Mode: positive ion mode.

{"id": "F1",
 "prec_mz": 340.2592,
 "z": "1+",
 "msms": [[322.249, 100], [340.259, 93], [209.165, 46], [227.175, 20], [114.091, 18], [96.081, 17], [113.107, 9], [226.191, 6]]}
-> Neutral losses: H2O to 322.249. Likely O=C1CCCCCNC(=O)CCCCCNC(=O)CCCCCN1 (C18H33N3O3, [M+H]+). RT 3.8 min.
Candidates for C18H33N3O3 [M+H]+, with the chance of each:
  0.75 O=C1CCCCCNC(=O)CCCCCNC(=O)CCCCCN1
  0.25 none of these

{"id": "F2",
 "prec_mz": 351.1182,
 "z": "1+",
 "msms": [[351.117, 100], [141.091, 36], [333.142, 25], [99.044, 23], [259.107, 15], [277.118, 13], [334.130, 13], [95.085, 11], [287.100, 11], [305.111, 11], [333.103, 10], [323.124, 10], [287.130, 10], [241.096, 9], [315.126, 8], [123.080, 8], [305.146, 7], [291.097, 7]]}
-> Neutral losses: CO to 323.124, C2H4O2 to 291.097, C2H2O3 to 277.118. Tentatively O=C(O)CCC(NC(Cc1c[nH]c2ccc(O)cc12)C(=O)O)C(=O)O (C16H18N2O7, [M+H]+). RT 3.8 min.
Candidates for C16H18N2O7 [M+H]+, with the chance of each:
  0.54 O=C(O)CCC(NC(Cc1c[nH]c2ccc(O)cc12)C(=O)O)C(=O)O
  0.46 none of these

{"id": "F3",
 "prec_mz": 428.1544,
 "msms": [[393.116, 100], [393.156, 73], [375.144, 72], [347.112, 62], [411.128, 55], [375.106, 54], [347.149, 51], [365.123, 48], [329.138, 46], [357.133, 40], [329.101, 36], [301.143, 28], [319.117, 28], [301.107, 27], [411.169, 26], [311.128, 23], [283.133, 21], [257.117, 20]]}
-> Neutral losses: NH3 to 411.128, H2O + NH3 to 393.116. Likely formula C19H22O10 ([M+NH4]+, ion C19H26NO10+). RT 4.0 min.

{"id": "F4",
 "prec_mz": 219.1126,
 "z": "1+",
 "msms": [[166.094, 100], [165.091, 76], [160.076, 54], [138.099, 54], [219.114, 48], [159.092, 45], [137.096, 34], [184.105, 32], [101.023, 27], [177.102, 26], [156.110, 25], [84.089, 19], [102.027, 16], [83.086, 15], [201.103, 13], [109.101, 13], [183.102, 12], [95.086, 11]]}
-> Neutral losses: H2O to 201.103, C2H2O to 177.102, C2H4O2 to 159.092. Likely formula C12H14N2O2 ([M+H]+, ion C12H15N2O2+). RT 4.0 min.

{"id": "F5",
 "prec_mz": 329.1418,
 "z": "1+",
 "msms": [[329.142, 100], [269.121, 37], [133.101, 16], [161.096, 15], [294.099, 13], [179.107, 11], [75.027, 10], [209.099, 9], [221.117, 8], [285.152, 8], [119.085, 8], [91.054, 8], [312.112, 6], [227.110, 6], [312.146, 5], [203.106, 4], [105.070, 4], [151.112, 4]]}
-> Neutral losses: CO2 to 285.152, C2H4O2 to 269.121. By mass alone: 151.112 C10H15O+, 133.101 C10H13+, 119.085 C9H11+, 105.070 C8H9+, 91.054 C7H7+. Often a marker: 91.054 (benzyl or tropylium); isomers are possible. Tentative formulas, best first: C16H25O5S+ 0.66. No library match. RT 3.7 min.

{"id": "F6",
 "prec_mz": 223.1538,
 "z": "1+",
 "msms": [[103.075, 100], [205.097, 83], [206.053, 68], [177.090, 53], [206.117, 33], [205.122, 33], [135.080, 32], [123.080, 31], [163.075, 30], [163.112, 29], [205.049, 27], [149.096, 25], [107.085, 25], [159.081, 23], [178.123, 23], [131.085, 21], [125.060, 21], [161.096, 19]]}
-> By mass alone: 103.075 C5H11O2+. No formula scored well. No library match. RT 3.8 min.

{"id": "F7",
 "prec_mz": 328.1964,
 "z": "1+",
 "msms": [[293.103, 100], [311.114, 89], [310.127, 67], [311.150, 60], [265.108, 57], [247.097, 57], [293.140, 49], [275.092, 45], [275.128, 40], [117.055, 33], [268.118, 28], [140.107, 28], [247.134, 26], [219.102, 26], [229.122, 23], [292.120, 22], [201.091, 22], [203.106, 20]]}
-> The ion is C13H30NO8+. Some main peaks are unassigned, so the spectrum may be mixed. RT 3.8 min.

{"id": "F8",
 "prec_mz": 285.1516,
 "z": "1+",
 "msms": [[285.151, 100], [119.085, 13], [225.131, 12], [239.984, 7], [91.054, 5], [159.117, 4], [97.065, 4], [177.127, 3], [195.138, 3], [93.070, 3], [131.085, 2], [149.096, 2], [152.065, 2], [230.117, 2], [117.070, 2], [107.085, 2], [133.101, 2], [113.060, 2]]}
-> Neutral losses: C2H4O2 to 225.131. Ion formula probably C15H25O3S+. RT 4.0 min.

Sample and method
Source given for the study: environmental samples
Mass spectrometer: Q Exactive
Extract: solid phase extraction (PPL)
Setting: pier surface seawater
Material: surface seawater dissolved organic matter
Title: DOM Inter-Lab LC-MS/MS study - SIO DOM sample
